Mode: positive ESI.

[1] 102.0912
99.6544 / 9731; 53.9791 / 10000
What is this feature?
Ion formula probably C5H12NO+. Another ion of the same compound would help confirm this. Much of the strong signal is not assigned to this ion. The spectrum may be mixed. Elutes at 1189 s. Energy setting: 30.

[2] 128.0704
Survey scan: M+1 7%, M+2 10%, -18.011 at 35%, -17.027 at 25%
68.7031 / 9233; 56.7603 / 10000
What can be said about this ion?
Ion formula probably C6H10NO2+. Another ion of the same compound would help confirm this. Much of the strong signal is not assigned to this ion. Elutes at 1189 s. Energy setting: 30.

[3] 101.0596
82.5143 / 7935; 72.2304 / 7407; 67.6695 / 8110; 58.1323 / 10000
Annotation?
Ion formula probably C5H9O2+. Possibly formed in the source. Much of the strong signal is not assigned to this ion. The spectrum may be mixed. Elutes at 1186 s. Energy setting: 30.

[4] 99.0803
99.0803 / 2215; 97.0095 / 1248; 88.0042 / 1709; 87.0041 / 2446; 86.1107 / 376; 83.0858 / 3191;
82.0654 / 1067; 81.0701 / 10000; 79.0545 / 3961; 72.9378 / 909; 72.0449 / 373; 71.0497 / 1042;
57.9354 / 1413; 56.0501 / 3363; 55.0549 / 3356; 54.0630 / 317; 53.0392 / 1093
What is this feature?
C6H11O+; most likely C6H10O as [M+H]+. No structure assigned. The spectrum may be mixed. Elutes at 1188 s. Energy setting: 30.

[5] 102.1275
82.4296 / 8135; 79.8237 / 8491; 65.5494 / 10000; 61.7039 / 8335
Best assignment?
Ion formula probably C6H16N+. A better scan would help confirm this. Much of the strong signal is not assigned to this ion. The spectrum may be mixed. Elutes at 1192 s. Energy setting: 30.

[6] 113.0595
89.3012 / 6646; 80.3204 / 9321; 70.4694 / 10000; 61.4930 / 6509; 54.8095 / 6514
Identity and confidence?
Ion formula probably C6H9O2+. A better scan would help confirm this. Much of the strong signal is not assigned to this ion. The spectrum may be mixed. Elutes at 1188 s. Energy setting: 30.

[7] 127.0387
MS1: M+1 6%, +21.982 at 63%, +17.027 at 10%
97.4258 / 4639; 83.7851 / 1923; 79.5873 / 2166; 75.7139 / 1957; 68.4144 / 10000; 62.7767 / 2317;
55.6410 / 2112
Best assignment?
Ion formula probably C6H7O3+. Another ion of the same compound would help confirm this. Much of the strong signal is not assigned to this ion. Elutes at 1185 s. Energy setting: 30.

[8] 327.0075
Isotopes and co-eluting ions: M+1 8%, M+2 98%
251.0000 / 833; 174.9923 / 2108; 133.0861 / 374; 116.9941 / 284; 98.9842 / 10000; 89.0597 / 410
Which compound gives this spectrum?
Ion formula probably C9H19Cl3O4P+. (p = 0.80). Elutes at 1185 s. Energy setting: 30.
Structure candidates for C9H18Cl3O4P [M+H]+, most likely first: Tris(2-chloropropyl) phosphate, CC(Cl)COP(=O)(OCC(C)Cl)OCC(C)Cl (0.19); Tris(1-chloro-2-propyl)phosphate, CC(CCl)OP(=O)(OC(C)CCl)OC(C)CCl (0.17); bis(1-chloropropan-2-yl) 2-chloropropyl phosphate, CC(Cl)COP(=O)(OC(C)CCl)OC(C)CCl (0.06); 1-chloropropan-2-yl bis(2-chloropropyl) phosphate, CC(Cl)COP(=O)(OCC(C)Cl)OC(C)CCl (0.04); Tris(3-chloropropyl) phosphate, O=P(OCCCCl)(OCCCCl)OCCCCl (0.04); something else (0.50)

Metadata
MS platform: Thermo Scientific Q Exactive Plus
